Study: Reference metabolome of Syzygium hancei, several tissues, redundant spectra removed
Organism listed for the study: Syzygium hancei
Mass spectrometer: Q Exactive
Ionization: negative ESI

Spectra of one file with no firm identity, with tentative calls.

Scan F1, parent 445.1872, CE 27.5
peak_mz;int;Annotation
59.0138;999;C2H3O2-
121.0296;64;C7H5O2-
152.9960;46;
385.1657;85;C22H25O6- (C2H4O2 lost)
445.1858;213;C24H29O8- (precursor)
Result: Tentatively COc1cc(CC(COC(C)=O)C(COC(C)=O)Cc2ccc(O)c(OC)c2)ccc1O or a related isomer (C24H30O8, [M-H]-).
Possible structures for C24H30O8 [M-H]- (probability): COc1cc(CC(COC(C)=O)C(COC(C)=O)Cc2ccc(O)c(OC)c2)ccc1O, p=0.39; not listed, p=0.61

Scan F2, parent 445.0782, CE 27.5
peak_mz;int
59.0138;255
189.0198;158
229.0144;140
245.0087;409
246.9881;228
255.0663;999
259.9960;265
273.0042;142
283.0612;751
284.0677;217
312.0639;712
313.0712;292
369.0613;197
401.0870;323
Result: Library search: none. No formula scored well. Fragments with one fitting formula: 59.0138 C2H3O2-.

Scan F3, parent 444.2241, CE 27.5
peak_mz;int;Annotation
61.9884;999;
85.0659;59;C5H9O-
109.0663;83;C7H9O-
139.0402;97;C7H7O3-
153.0559;405;C8H9O3-
Result: Tentative composition C21H34NO9-.

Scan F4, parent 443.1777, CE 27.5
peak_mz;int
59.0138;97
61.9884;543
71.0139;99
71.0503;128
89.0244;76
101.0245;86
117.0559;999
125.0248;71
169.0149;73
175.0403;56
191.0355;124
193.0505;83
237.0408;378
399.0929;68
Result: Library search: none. No formula scored well. Fragments with one fitting formula: 125.0248 C6H5O3-, 117.0559 C5H9O3-, 101.0245 C4H5O3-, 89.0244 C3H5O3-, 71.0503 C4H7O-, 71.0139 C3H3O2-, 59.0138 C2H3O2-.

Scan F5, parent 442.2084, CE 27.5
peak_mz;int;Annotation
61.9883;999;
85.0295;353;C4H5O2-
87.0088;108;C3H3O3-
125.0246;162;C6H5O3-
167.0355;51;C8H7O4-
343.2279;151;
383.2230;104;
Result: Tentative composition C21H32NO9-.

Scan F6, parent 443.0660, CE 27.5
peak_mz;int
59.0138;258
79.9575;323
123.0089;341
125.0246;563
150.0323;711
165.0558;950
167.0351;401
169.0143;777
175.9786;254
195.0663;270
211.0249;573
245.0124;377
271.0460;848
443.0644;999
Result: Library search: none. Ranked ion formulas (unconfirmed): C18H19O11S- (97% of fragment height). Assuming C18H19O11S-: assigned ions: 271.0460 C11H11O8-, 245.0124 C9H9O6S-, 211.0249 C9H7O6-, 195.0663 C10H11O4-, 169.0143 C7H5O5-, 167.0351 C8H7O4-, 165.0558 C9H9O3-, 125.0246 C6H5O3-, 59.0138 C2H3O2-.

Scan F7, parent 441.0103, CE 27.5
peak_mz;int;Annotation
61.9883;113;
119.0503;166;
145.0296;167;
163.0404;167;
179.0352;107;
269.0458;94;
309.0038;102;
312.9985;105;
325.0352;210;C17H9O7- (C3O5 lost)
353.0303;725;
369.0252;121;
397.0203;999;
398.0234;131;
441.0095;512;C20H9O12- (precursor)
Result: Tentative composition C20H9O12-.

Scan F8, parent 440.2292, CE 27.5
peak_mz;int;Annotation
61.9884;999;
125.0244;43;C6H5O3-
219.1384;57;
377.2335;501;
378.2363;77;
Result: Tentative composition C22H34NO8-.

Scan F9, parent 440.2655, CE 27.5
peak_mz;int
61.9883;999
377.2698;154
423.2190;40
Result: Tentative composition C23H38NO7-.

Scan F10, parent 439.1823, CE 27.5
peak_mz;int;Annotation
59.0138;248;C2H3O2-
71.0502;111;C4H7O-
79.9575;67;
96.9601;168;
117.0559;999;C5H9O3-
Result: Tentative composition C18H31O12-.

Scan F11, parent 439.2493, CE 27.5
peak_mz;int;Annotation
85.0295;55;C4H5O2-
95.0139;91;C5H3O2-
107.0502;57;C7H7O-
109.0658;89;C7H9O-
123.0816;85;C8H11O-
151.0400;65;C8H7O3-
179.0348;56;C9H7O4-
180.0426;44;C9H8O4-•
207.0664;41;C11H11O4-
351.2546;200;
352.2589;40;
367.2646;56;C25H35O2- (C2O3 lost)
411.2565;102;
439.2487;999;C27H35O5- (precursor)
Result: Tentative composition C27H35O5-.

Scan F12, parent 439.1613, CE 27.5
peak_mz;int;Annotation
59.0139;72;C2H3O2-
122.0376;77;
125.0248;70;C6H5O3-
137.0248;53;C7H5O3-
149.0245;212;C8H5O3-
150.0324;545;C8H6O3-•
165.0194;293;C8H5O4-
165.0558;559;C9H9O3-
169.0145;49;C7H5O5-
180.0429;278;C9H8O4-•
195.0664;999;C10H11O4-
196.0695;65;
331.1186;95;C18H19O6- (C3H8O4 lost)
391.1392;155;
Result: [M-H]- of C21H28O10; best candidate, uncertain: COc1cc(C(O)C(CO)Oc2c(OC)cc(C(O)C(O)CO)cc2OC)ccc1O.
Possible structures for C21H28O10 [M-H]- (probability): COc1cc(C(O)C(CO)Oc2c(OC)cc(C(O)C(O)CO)cc2OC)ccc1O, p=0.64; not listed, p=0.36

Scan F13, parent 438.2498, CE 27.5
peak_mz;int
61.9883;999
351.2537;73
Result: Tentative composition C23H36NO7-.

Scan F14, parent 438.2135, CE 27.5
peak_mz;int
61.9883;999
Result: Tentative composition C22H32NO8-.

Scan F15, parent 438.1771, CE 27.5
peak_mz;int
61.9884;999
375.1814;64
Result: Tentative composition C21H28NO9-.
